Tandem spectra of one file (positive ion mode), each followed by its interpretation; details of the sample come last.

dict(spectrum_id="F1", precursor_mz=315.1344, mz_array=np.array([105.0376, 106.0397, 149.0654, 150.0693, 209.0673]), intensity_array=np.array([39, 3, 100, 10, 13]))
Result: Ion formula probably C17H19N2O4+. A better scan would help confirm this. Much of the strong signal is not assigned to this ion. Retention time: 4.6 min.

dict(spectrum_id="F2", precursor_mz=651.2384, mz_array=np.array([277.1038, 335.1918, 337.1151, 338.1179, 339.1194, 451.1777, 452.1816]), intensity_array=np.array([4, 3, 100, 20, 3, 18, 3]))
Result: Ion formula probably C34H36N4NaO8+. Estimated probability 0.64. Retention time: 4.0 min.

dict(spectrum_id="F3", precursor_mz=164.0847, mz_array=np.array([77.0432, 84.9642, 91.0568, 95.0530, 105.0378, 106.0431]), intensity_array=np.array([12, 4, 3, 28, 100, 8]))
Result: Tentative formulas, best first: C5H14N3OS+ 0.38. Retention time: 5.1 min.

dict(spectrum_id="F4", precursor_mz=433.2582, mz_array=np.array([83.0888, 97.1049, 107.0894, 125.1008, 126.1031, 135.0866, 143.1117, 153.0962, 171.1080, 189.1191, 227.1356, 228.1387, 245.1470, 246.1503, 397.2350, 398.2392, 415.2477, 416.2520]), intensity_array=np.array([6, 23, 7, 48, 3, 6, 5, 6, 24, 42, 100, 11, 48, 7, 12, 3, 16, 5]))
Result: Precursor loses H2O to 415.2477, 2 H2O to 397.2350. Retention time: 4.9 min.

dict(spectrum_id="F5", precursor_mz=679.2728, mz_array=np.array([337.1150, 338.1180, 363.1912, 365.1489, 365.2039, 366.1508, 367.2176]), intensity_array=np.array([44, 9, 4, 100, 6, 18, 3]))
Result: Tentative formulas, best first: C30H48O15P+ 0.12. Retention time: 4.1 min.

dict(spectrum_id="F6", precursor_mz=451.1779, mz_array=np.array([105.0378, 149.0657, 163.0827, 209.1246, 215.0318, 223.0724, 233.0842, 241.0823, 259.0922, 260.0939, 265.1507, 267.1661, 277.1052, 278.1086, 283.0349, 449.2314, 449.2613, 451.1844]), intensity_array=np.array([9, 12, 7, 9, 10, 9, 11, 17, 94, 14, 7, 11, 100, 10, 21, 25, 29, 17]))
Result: Ion C21H32NaO7S+, likely [M+Na]+ of C21H32O7S; structure open. This ion alone may not settle the call. Estimated probability 0.83. Retention time: 4.0 min.
Peak assignments: 267.1661 = C12H27O4S+; 259.0922 = C13H16NaO4+; 241.0823 = C13H14NaO3+; 105.0378 = C4H9OS+

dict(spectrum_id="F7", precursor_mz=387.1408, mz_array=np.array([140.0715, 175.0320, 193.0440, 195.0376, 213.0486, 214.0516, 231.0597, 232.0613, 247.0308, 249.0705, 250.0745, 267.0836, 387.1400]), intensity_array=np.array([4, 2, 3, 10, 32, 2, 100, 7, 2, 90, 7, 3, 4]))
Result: Reads as metal adduct ion. Estimated probability 0.60. Retention time: 3.0 min.

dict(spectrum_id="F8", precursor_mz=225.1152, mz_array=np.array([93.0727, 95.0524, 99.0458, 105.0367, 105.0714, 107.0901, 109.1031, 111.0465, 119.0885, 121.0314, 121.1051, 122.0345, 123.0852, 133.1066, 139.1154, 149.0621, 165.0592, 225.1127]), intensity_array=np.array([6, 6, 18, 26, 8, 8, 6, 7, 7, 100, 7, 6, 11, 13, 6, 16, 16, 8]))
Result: Tentative formulas, best first: C9H21O4S+ 0.23. Small ions: 109.1031 C8H13+, 99.0458 C5H7O2+. Retention time: 3.0 min.

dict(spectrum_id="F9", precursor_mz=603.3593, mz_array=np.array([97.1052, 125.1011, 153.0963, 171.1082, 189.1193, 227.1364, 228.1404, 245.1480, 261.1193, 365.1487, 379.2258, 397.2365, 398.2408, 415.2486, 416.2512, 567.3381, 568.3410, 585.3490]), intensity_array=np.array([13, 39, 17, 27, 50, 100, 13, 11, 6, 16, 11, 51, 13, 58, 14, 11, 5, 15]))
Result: Precursor loses H2O to 585.3490, 2 H2O to 567.3381. Retention time: 5.8 min.

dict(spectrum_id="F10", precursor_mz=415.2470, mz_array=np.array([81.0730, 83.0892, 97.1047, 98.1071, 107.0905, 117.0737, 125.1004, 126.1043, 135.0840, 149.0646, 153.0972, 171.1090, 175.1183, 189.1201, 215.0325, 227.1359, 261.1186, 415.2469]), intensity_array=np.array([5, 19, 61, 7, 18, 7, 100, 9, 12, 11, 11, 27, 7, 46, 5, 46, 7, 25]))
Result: Ion formula probably C23H36NaO5+. This ion alone may not settle the call. Much of the strong signal is not assigned to this ion. Retention time: 4.9 min.

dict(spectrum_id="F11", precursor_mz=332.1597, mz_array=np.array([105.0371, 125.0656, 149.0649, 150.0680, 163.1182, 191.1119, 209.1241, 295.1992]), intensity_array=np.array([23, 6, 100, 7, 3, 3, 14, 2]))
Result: Ion formula probably C16H27ClNO4+. A better scan would help confirm this. Much of the strong signal is not assigned to this ion. Retention time: 4.3 min.

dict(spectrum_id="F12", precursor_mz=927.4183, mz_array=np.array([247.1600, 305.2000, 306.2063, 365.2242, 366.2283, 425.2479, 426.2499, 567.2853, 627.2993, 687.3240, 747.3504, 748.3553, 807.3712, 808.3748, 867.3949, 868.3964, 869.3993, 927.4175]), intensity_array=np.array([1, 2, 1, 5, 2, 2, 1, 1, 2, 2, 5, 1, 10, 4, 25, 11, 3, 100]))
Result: Precursor loses C2H4O2 to 867.3949, C6H12O6 to 747.3504. Retention time: 5.9 min.

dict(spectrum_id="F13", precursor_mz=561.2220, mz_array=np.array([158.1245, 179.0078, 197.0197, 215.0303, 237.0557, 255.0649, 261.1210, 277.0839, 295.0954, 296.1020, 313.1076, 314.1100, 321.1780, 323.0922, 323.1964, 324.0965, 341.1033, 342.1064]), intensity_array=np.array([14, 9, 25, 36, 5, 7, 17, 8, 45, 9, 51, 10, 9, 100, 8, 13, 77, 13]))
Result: Tentative formulas, best first: C31H33N2O8+ 0.11. Retention time: 4.7 min.

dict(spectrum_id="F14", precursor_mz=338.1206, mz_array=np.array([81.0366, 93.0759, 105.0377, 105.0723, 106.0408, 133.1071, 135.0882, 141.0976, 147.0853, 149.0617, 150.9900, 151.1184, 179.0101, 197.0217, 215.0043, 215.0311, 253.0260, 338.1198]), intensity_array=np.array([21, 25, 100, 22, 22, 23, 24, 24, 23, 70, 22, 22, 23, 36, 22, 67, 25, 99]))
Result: [M+Na]+ of C16H15F2N5; best candidate, uncertain: Nc1cnn2ccc(N3CCCC3c3cc(F)ccc3F)nc12. A better scan would help confirm this. Estimated probability 0.50. Retention time: 5.4 min.
Possible structures for C16H15F2N5 [M+Na]+ (probability): Nc1cnn2ccc(N3CCCC3c3cc(F)ccc3F)nc12: 0.50; something else: 0.50
Peak assignments: 338.1198 = C16H15F2N5Na+ precursor; 135.0882 = C6H12N2Na+

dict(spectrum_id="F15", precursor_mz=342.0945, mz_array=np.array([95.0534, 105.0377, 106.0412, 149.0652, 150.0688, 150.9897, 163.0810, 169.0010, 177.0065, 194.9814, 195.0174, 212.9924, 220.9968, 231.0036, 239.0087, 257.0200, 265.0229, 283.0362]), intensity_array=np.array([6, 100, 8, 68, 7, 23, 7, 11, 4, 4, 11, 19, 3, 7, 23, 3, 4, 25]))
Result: Tentative formulas, best first: C14H20N3O3S2+ 0.13. Retention time: 6.0 min.

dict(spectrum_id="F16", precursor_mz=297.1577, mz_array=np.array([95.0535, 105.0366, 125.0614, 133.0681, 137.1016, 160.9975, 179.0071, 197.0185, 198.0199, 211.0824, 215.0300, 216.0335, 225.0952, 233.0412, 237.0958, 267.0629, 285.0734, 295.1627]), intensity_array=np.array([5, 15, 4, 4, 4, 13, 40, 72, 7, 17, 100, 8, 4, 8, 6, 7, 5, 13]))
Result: Ion formula probably C18H21N2O2+. A better scan would help confirm this. Much of the strong signal is not assigned to this ion. Retention time: 3.9 min.

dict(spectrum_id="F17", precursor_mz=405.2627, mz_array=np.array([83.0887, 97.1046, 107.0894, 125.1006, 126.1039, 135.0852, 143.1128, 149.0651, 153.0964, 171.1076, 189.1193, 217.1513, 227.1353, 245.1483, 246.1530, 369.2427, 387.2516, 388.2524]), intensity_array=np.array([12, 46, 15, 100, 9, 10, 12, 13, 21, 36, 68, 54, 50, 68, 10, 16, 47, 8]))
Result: Ion formula probably C24H37O5+. A better scan would help confirm this. Much of the strong signal is not assigned to this ion. Retention time: 4.7 min.

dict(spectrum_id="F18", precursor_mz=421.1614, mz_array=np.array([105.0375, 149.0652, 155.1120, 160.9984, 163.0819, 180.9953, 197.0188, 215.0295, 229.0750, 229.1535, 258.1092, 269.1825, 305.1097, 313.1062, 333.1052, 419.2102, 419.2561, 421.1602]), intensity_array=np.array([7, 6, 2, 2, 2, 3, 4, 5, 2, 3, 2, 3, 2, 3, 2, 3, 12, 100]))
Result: Ion formula probably C23H26NaO6+. This ion alone may not settle the call. Retention time: 4.5 min.

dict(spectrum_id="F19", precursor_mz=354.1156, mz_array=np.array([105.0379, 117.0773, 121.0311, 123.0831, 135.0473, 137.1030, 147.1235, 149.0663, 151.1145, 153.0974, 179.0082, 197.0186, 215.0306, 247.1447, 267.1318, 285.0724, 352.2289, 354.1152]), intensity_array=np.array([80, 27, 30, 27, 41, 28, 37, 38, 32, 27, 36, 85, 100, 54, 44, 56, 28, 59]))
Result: Reads as metal adduct ion. A better scan would help confirm this. Estimated probability 0.69. Retention time: 5.2 min.

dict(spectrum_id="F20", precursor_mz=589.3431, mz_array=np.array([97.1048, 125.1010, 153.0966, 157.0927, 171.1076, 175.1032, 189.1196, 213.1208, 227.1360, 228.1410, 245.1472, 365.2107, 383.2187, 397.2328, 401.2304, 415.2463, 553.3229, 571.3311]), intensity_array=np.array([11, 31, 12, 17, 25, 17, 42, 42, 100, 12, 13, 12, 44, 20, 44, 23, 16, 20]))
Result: Precursor loses H2O to 571.3311, 2 H2O to 553.3229. Retention time: 5.7 min.

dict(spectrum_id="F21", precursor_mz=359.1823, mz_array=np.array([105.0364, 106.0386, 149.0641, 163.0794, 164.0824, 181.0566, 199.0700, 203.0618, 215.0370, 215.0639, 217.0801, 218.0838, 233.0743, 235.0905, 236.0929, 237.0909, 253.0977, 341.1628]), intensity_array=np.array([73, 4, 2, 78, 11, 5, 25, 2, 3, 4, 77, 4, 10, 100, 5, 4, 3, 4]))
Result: Unassigned. Retention time: 3.1 min.

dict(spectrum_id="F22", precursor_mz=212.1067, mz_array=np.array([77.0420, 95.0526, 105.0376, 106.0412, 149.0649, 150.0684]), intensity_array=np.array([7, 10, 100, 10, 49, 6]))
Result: Tentative formulas, best first: C6H18N3O3S+ 0.55. The first would be C6H17N3O3S as [M+H]+. Assuming C6H18N3O3S+: main product ions: 105.0376 C4H9OS+, 77.0420 C3H9S+. Retention time: 3.7 min.

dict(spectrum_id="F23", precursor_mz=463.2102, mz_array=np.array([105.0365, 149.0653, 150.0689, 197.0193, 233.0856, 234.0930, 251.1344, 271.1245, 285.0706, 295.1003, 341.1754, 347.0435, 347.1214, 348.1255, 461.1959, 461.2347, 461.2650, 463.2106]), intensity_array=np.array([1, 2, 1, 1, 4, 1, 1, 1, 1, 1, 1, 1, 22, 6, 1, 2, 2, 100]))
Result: Not annotated. Retention time: 5.4 min.

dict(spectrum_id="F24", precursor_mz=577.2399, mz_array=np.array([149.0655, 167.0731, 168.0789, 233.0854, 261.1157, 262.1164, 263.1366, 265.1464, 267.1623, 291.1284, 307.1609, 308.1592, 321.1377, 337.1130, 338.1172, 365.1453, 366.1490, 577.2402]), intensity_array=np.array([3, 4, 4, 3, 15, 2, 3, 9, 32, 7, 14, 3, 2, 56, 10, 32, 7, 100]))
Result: Tentative formulas, best first: C27H37N4O8S+ 0.18; C28H38ClN4O7+ 0.10. Retention time: 3.5 min.

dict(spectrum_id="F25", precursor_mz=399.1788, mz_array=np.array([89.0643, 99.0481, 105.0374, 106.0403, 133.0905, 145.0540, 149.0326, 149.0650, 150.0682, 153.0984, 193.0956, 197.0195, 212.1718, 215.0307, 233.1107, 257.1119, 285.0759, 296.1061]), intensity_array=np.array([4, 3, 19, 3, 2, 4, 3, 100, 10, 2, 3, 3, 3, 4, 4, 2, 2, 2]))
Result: Ion formula probably C23H27O6+. A better scan would help confirm this. Much of the strong signal is not assigned to this ion. Retention time: 4.5 min.

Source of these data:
Species: Homo sapiens
Instrument: maXis
Preparation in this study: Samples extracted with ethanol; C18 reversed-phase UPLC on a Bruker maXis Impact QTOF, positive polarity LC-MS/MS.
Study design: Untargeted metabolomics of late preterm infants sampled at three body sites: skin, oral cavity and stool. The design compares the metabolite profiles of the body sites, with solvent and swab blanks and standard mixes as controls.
Clinical group: healthy late preterm infant
Method: C18 RP-UPLC maXis Impact positive mode
Material: oral cavity swab
